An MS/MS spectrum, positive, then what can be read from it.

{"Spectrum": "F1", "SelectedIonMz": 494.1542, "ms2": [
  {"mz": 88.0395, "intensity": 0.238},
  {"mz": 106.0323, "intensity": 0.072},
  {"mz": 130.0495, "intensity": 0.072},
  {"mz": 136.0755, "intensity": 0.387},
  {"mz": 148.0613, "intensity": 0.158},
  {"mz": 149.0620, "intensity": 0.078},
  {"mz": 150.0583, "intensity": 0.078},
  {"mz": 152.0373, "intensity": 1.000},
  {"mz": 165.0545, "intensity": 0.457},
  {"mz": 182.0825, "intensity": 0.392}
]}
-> Fragments with one fitting formula: 130.0495 C5H8NO3+, 88.0395 C3H6NO2+. Observed at 0.3 min.

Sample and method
Source given for the study: food metagenome
Instrument: maXis
Study design: A large collection of diverse food and beverage samples analysed by untargeted LC-MS/MS under the Global FoodOmics protocol. The data are used to build a food chemical inventory and molecular family trees (Qemistree). There is no experimental intervention.
This injection: material: brussel sprout; method: dilution 1x
Project: GFOP - subsets - Qemistree
Accession: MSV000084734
